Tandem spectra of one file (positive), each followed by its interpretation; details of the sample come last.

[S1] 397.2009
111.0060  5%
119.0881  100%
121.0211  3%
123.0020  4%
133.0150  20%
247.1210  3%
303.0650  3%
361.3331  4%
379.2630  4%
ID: Composition C24H29O5+; not identified further. This scan alone may not settle the call. Much of the strong signal is not assigned to this ion. RT = 780 s

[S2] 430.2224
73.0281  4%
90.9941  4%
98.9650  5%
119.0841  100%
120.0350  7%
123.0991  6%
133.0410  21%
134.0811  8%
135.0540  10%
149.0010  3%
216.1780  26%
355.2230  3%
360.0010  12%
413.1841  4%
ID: Ion formula probably C24H32NO6+. RT = 780 s

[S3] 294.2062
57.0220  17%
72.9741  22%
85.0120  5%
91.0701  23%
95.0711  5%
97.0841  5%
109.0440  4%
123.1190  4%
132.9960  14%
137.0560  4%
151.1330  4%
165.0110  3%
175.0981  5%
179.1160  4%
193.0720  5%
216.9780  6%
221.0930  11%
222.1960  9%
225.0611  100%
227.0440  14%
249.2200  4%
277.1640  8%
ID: Ion formula probably C17H28NO3+. Much of the strong signal is not assigned to this ion. RT = 780 s

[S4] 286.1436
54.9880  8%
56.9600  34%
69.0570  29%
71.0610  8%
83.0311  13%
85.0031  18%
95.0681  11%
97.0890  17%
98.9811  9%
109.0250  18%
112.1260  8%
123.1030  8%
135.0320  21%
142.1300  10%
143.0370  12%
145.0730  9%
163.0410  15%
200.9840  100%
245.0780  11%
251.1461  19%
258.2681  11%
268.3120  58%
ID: Ion formula probably C17H20NO3+. Much of the strong signal is not assigned to this ion. RT = 780 s

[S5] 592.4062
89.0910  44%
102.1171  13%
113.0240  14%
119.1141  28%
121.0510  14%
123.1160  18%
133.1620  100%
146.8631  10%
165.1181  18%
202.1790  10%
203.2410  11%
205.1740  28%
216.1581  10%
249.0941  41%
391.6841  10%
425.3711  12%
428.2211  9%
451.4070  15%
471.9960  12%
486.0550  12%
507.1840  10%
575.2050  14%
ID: No confident match or formula. RT = 780 s

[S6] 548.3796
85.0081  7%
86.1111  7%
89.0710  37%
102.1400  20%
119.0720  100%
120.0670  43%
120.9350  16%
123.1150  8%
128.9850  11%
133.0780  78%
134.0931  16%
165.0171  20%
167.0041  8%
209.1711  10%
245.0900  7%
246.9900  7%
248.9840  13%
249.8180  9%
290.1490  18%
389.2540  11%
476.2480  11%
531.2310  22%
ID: No annotation. RT = 780 s

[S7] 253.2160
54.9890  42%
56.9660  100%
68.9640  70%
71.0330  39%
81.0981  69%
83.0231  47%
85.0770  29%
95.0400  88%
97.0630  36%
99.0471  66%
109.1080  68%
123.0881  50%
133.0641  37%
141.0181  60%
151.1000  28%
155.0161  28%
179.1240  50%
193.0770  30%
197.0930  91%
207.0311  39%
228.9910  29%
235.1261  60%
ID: Not annotated. RT = 781 s

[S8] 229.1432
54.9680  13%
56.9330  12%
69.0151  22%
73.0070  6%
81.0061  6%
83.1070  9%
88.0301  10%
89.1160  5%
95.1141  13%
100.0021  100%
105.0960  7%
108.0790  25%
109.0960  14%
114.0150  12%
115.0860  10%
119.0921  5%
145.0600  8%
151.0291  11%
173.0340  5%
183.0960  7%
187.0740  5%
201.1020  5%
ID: No annotation. RT = 781 s

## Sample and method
Organism: Homo sapiens
Instrument: Orbitrap Eclipse
Material: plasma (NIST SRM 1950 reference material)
Method: MS/MS in quadrupole linear ion trap
Study: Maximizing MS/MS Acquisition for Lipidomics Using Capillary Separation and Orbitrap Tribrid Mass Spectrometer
